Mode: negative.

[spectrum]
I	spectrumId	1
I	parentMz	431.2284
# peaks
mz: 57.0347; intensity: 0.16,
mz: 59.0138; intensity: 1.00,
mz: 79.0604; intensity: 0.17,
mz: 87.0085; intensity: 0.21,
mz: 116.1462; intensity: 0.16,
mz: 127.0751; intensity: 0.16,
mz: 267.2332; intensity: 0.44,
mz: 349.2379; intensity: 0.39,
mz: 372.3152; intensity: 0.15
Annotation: Best ion formula, uncertain: C21H35O9-. This scan alone may not settle the call. The spectrum may be mixed. Retention time: 4.7 min. Energy setting: 30.
Assigned peaks: 267.2332: C17H31O2-; 87.0085: C3H3O3-; 59.0138: C2H3O2-; 57.0347: C3H5O-

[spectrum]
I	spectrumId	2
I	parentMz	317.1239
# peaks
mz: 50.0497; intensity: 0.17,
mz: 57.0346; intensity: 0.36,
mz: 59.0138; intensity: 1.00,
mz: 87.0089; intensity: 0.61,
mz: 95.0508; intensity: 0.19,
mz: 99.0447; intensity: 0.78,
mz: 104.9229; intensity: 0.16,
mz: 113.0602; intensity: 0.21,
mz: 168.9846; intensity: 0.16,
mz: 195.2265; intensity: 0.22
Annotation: Best ion formula, uncertain: C14H21O8-. The spectrum may be mixed. Retention time: 4.7 min. Energy setting: 30.
Assigned peaks: 113.0602: C6H9O2-; 99.0447: C5H7O2-; 95.0508: C6H7O-; 87.0089: C3H3O3-; 59.0138: C2H3O2-; 57.0346: C3H5O-

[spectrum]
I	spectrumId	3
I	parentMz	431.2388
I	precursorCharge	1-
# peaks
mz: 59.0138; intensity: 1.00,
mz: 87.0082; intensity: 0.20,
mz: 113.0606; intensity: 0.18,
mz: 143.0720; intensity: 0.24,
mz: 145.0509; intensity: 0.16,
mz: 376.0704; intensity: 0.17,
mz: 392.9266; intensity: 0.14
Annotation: Candidate ion formulas, none certain: C20H35N2O8- (score 0.09, explains 51%). The spectrum may be mixed. Retention time: 4.7 min. Energy setting: 30.

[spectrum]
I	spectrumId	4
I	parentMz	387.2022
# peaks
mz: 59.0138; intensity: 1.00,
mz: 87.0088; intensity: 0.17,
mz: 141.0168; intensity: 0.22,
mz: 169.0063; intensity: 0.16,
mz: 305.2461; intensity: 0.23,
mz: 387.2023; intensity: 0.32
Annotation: Composition C19H31O8-; not identified further. This scan alone may not settle the call. The spectrum may be mixed. Retention time: 4.7 min. Energy setting: 30.
Assigned peaks: 387.2023: C19H31O8- precursor; 87.0088: C3H3O3-; 59.0138: C2H3O2-

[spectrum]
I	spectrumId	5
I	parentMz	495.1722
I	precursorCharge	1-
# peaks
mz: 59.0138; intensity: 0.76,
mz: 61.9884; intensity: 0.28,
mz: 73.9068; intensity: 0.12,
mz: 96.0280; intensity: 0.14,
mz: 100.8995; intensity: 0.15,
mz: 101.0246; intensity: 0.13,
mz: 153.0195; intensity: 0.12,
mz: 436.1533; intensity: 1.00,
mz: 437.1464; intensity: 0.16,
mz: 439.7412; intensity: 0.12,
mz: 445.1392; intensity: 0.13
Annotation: No confident match or formula. Retention time: 4.7 min. Energy setting: 30.

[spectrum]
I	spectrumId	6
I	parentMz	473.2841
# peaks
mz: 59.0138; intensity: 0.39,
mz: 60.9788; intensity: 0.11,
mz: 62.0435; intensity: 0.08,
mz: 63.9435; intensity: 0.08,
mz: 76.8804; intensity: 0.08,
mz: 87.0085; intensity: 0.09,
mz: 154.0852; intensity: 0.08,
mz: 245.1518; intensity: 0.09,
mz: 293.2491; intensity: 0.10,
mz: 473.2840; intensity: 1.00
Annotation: Unassigned. The spectrum may be mixed. Retention time: 4.7 min. Energy setting: 30.

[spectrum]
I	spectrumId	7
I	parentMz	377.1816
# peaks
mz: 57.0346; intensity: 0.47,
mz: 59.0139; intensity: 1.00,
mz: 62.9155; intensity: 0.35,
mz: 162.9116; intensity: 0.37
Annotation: Best ion formula, uncertain: C17H29O9-. Retention time: 4.7 min. Energy setting: 30.
Assigned peaks: 59.0139: C2H3O2-; 57.0346: C3H5O-

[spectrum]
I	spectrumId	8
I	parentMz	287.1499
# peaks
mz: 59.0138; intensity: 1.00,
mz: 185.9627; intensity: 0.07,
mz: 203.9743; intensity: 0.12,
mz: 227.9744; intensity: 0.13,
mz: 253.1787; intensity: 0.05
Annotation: Best ion formula, uncertain: C14H23O6-. The spectrum may be mixed. Retention time: 4.7 min. Energy setting: 30.
Assigned peaks: 59.0138: C2H3O2-

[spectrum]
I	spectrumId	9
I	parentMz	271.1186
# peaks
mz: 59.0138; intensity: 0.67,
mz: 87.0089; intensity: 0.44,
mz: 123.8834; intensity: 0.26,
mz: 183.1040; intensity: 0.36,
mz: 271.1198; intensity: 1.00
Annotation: Best ion formula, uncertain: C13H19O6-. Retention time: 4.7 min. Energy setting: 30.
Assigned peaks: 271.1198: C13H19O6- precursor; 87.0089: C3H3O3-; 59.0138: C2H3O2-

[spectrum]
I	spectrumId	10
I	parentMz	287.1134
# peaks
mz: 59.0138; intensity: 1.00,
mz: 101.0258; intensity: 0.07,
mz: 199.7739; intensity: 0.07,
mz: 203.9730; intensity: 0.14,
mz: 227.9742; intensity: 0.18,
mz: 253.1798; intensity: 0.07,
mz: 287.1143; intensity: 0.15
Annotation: Composition C13H19O7-; not identified further. This scan alone may not settle the call. The spectrum may be mixed. Retention time: 4.7 min. Energy setting: 30.
Assigned peaks: 287.1143: C13H19O7- precursor; 59.0138: C2H3O2-

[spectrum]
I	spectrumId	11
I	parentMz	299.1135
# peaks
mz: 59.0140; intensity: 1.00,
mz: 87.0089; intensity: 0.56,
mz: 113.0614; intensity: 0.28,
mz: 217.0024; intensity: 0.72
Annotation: Best ion formula, uncertain: C14H19O7-. The spectrum may be mixed. Retention time: 4.7 min. Energy setting: 30.
Assigned peaks: 113.0614: C6H9O2-; 87.0089: C3H3O3-; 59.0140: C2H3O2-

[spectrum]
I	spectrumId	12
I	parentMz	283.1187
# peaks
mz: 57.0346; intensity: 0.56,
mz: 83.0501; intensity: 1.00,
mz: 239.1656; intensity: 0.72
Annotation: Best ion formula, uncertain: C14H19O6-. The spectrum may be mixed. Retention time: 4.7 min. Energy setting: 30.
Assigned peaks: 83.0501: C5H7O-; 57.0346: C3H5O-

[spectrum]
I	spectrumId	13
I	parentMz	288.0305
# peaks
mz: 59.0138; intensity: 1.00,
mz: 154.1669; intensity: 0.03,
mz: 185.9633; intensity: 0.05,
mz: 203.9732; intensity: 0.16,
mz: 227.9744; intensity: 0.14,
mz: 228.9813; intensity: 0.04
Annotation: Candidate ion formulas, none certain: C11H12Cl2N3O2- (score 0.32, explains 87%). The spectrum may be mixed. Retention time: 4.7 min. Energy setting: 30.

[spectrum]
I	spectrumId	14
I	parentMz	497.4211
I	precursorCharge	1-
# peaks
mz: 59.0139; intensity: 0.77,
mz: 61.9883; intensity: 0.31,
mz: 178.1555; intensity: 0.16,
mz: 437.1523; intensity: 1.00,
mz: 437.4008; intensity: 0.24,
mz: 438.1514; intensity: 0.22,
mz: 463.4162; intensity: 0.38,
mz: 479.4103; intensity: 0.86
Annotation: Best ion formula, uncertain: C30H57O5-. The spectrum may be mixed. Retention time: 4.7 min. Energy setting: 30.

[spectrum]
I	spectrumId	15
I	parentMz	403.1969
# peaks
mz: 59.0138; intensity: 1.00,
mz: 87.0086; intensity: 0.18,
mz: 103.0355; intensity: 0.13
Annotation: Best ion formula, uncertain: C19H31O9-. The spectrum may be mixed. Retention time: 4.7 min. Energy setting: 30.
Assigned peaks: 87.0086: C3H3O3-; 59.0138: C2H3O2-

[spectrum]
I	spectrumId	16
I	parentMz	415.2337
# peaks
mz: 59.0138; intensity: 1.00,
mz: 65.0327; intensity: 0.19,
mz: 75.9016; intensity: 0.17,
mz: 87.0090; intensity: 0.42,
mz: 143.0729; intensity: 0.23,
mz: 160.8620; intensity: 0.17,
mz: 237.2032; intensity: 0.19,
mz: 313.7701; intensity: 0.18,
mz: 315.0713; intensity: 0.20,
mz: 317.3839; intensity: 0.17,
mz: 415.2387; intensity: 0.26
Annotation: Composition C21H35O8-; not identified further. This scan alone may not settle the call. The spectrum may be mixed. Retention time: 4.7 min. Energy setting: 30.

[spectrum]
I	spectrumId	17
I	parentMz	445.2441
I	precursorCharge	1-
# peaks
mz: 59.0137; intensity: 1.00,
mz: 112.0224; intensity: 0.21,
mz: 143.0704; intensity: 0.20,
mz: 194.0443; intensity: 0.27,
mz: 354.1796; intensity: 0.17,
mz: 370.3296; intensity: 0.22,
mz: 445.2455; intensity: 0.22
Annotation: Best ion formula, uncertain: C22H37O9-. This scan alone may not settle the call. The spectrum may be mixed. Retention time: 4.7 min. Energy setting: 30.
Assigned peaks: 445.2455: C22H37O9- precursor; 143.0704: C7H11O3-; 59.0137: C2H3O2-

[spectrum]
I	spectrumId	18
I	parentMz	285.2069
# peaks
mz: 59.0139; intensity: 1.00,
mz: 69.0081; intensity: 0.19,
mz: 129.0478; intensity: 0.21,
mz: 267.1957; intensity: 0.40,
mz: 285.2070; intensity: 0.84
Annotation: Ion C16H29O4-, likely [M-H]- of C16H30O4; structure open. The spectrum may be mixed. Retention time: 4.7 min. Energy setting: 30.
Assigned peaks: 285.2070: C16H29O4- precursor; 267.1957: C16H27O3- (loss of H2O); 59.0139: C2H3O2-

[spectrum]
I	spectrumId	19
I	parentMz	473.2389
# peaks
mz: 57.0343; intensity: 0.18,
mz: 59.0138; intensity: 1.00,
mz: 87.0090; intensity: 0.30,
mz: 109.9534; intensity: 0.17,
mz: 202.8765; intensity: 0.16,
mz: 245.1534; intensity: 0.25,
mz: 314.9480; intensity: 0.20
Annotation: Composition C23H37O10-; not identified further. This scan alone may not settle the call. The spectrum may be mixed. Retention time: 4.7 min. Energy setting: 30.
Assigned peaks: 87.0090: C3H3O3-; 59.0138: C2H3O2-; 57.0343: C3H5O-

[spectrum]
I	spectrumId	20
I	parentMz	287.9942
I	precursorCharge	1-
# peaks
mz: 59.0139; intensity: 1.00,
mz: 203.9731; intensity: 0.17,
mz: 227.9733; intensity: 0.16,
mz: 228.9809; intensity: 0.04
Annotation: Precursor loses C2H4O2 to 227.9733. Candidate ion formulas, none certain: C8H8N3O5P2- (score 0.67, explains 100%); C6H11NO8PS- (score 0.28, explains 100%). The first would be C8H9N3O5P2 as [M-H]-. Assuming C8H8N3O5P2-: assigned ions: 227.9733 C6H4N3O3P2-, 203.9731 C4H4N3O3P2-, 59.0139 C2H3O2-. Retention time: 4.7 min. Energy setting: 30.

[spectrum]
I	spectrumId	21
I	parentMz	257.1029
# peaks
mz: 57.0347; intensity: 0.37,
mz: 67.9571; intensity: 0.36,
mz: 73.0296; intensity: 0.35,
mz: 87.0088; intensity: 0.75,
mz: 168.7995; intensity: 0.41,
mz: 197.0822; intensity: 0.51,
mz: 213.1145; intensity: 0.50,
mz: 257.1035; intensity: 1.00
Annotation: Best ion formula, uncertain: C12H17O6-. The spectrum may be mixed. Retention time: 4.7 min. Energy setting: 30.
Assigned peaks: 257.1035: C12H17O6- precursor; 197.0822: C10H13O4- (loss of C2H4O2); 87.0088: C3H3O3-; 73.0296: C3H5O2-; 57.0347: C3H5O-

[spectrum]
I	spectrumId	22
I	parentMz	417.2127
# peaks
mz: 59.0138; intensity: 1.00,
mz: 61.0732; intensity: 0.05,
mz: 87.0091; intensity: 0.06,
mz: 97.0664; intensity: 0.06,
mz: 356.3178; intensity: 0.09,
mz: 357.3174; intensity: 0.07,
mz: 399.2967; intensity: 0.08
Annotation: Best ion formula, uncertain: C20H33O9-. The spectrum may be mixed. Retention time: 4.7 min. Energy setting: 30.
Assigned peaks: 97.0664: C6H9O-; 87.0091: C3H3O3-; 59.0138: C2H3O2-

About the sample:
Organism or sample type: Caenorhabditis elegans
Acquired on: Thermo Orbitrap ID-X Tribrid
Study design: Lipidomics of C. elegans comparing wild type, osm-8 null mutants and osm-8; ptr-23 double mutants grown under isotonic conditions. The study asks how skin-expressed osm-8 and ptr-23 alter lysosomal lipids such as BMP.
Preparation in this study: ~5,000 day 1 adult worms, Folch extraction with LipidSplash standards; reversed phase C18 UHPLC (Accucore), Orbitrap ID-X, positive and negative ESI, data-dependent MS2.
Run details: genotype: wild type; medium: NGM plates with OP50, 51 mM NaCl; time: day 1 adult; method: negative mode lipidomics, C18; material: whole worms (day 1 adults)
Project: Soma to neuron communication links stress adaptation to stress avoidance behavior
